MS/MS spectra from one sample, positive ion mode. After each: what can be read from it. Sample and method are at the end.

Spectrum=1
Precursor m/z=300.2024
56.9649=3.5
74.0060=2.1
84.0446=3.2
85.0286=4.2 C4H5O2+
87.0441=2.1
89.0601=100.0 C4H9O2+ (piece *CCOCCO)
91.0545=3.3
97.0651=8.4 C6H9O+
133.0862=15.4 C6H13O3+ (piece *CCOCCOCCO)
138.0550=5.4
149.0714=2.4
158.0966=3.3
170.0273=14.7
199.0761=2.9
201.0436=3.7
212.0304=2.5
217.9931=2.1
221.0126=4.9
227.0230=2.3
239.0231=2.6
241.0400=3.1
243.0362=3.5
Result: Likely Hexaethylene glycol, OCCOCCOCCOCCOCCOCCO (C12H26O7, [M+NH4]+). (p = 0.82). Collision energy 40.
Chance of each structure for C12H26O7 [M+NH4]+: Hexaethylene glycol, OCCOCCOCCOCCOCCOCCO 82%; not listed 18%

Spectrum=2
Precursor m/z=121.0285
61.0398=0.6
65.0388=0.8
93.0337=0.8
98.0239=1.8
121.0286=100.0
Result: Ion C7H5O2+, likely [M+H]+ of C7H4O2; structure open. Collision energy 10.

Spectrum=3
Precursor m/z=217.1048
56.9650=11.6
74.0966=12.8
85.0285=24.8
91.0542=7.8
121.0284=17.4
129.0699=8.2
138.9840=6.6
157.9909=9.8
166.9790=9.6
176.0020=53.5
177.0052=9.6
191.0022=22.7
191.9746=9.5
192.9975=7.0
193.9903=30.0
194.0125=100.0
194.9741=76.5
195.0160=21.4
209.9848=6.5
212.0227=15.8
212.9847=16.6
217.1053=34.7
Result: Low-mass fragments fit 129.0699 C10H9+, 91.0542 C7H7+, 74.0966 C4H12N+. Collision energy 40.

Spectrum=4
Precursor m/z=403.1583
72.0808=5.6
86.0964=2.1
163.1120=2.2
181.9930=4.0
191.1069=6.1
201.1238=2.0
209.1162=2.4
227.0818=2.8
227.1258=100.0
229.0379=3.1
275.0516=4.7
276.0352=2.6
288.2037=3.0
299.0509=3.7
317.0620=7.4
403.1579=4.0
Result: Mass differences fit C6H8O6 to 227.1258. Low-mass fragments fit 72.0808 C4H10N+. Collision energy 30.

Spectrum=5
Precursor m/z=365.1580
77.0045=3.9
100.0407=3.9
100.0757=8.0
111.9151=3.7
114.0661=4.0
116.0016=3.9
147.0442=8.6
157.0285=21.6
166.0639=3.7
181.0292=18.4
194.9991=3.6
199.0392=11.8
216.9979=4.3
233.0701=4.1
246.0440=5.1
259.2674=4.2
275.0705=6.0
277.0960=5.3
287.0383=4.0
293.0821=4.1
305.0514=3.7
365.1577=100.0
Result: Tentative composition C14H30KO8+. Another ion of the same compound would help confirm this. Collision energy 30.

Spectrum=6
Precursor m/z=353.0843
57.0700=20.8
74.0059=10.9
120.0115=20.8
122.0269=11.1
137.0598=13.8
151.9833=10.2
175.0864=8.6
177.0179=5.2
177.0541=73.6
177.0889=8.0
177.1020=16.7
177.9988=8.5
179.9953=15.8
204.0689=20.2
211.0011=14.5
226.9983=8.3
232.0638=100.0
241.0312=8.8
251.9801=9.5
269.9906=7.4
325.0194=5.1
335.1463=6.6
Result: Low-mass fragments fit 57.0700 C4H9+. Collision energy 30.

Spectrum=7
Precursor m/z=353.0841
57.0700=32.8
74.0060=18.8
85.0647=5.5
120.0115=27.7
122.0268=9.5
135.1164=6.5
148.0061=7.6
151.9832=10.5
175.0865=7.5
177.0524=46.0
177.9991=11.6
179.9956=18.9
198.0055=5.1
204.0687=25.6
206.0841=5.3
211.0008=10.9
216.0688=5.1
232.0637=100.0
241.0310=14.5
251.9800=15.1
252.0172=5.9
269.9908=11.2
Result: Mass differences fit C6H8O6 to 177.0524. Low-mass fragments fit 85.0647 C5H9O+, 57.0700 C4H9+. Collision energy 30.

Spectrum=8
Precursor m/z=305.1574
55.0543=0.8 C4H7+
60.0808=1.1
81.0699=0.7 C6H9+
85.0286=15.6 C4H5O2+
86.0320=5.0
97.1012=1.1 C7H13+
98.1045=0.8
107.0855=1.1 C8H11+
121.0286=2.5 C7H5O2+
125.0960=1.0 C8H13O+
126.0995=0.7
137.0597=1.4 C8H9O2+
139.0391=1.9 C7H7O3+
178.0350=0.9
178.9788=0.7
181.0648=0.8
202.9819=2.0
205.9899=1.6
217.9922=1.1
236.0010=1.5
236.0408=0.7
305.1573=100.0 C12H26NaO7+ (precursor)
Result: Likely Hexaethylene glycol, OCCOCCOCCOCCOCCOCCO (C12H26O7, [M+Na]+). Class: Organooxygen compounds. Another ion of the same compound would help confirm this. (p = 0.83). Collision energy 40.

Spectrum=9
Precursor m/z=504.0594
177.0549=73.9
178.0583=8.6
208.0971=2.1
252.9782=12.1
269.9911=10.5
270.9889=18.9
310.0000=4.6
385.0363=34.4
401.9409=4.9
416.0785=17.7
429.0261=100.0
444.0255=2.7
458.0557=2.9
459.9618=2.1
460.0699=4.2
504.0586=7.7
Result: Ranked ion formulas (unconfirmed): C13H18N3O18+ 0.20. Collision energy 20.

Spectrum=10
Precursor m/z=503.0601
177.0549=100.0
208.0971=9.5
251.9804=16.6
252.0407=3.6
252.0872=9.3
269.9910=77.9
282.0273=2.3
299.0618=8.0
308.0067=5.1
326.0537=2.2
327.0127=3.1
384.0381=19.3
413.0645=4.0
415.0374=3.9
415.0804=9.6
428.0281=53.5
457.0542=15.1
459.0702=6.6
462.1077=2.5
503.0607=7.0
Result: Mass differences fit CH2O2 to 457.0542, C2H5NO2 to 428.0281. Collision energy 20.

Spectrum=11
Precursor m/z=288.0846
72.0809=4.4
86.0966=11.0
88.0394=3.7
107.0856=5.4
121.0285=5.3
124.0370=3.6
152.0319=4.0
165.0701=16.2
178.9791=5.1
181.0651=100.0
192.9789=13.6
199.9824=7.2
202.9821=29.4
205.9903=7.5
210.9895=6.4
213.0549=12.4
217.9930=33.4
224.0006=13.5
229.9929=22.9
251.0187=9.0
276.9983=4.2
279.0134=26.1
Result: Low-mass fragments fit 107.0856 C8H11+, 86.0966 C5H12N+. Collision energy 40.

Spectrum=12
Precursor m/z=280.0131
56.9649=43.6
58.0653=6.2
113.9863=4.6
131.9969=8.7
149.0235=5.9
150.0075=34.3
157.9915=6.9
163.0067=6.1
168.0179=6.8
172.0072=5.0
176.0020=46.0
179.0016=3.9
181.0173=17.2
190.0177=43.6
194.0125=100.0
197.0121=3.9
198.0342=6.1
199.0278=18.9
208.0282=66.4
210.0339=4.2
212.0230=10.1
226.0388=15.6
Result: Reads as calcium adduct ion (CaC10H10NO6+). (p = 0.69). Collision energy 50.

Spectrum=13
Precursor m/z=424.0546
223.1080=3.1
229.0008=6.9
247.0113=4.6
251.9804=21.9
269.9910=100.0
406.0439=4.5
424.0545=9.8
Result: Ranked ion formulas (unconfirmed): C16H15N3O9P+ 0.50; C17H15ClN3O8+ 0.27. If right, neutral C16H14N3O9P, [M+H]+. Assuming C16H15N3O9P+: fragment formulas: 406.0439 C16H13N3O8P+, 269.9910 C8H5N3O6P+, 247.0113 C7H8N2O6P+, 229.0008 C7H6N2O5P+. Collision energy 20.

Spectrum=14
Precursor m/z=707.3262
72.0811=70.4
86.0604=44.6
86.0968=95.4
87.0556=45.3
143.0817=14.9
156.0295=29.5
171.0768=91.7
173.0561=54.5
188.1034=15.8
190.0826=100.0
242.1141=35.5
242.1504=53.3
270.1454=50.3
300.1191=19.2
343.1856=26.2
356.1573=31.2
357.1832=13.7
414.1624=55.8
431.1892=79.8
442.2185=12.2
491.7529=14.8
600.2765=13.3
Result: Low-mass fragments fit 173.0561 C6H9N2O4+, 171.0768 C7H11N2O3+, 156.0295 C6H6NO4+, 143.0817 C6H11N2O2+, 87.0556 C3H7N2O+, 86.0968 C5H12N+, 86.0604 C4H8NO+, 72.0811 C4H10N+. Collision energy 25.

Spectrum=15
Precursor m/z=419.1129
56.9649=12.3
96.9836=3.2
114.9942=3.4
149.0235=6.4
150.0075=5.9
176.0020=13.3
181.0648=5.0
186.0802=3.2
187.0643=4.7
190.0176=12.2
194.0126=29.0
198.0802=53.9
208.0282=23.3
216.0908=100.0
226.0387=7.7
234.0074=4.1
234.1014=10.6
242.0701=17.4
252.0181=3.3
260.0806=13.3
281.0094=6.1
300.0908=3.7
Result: Reads as calcium adduct ion (CaC18H23N2O7+). (p = 0.77). Collision energy 60.

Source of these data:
Study organism: Homo sapiens
Dataset: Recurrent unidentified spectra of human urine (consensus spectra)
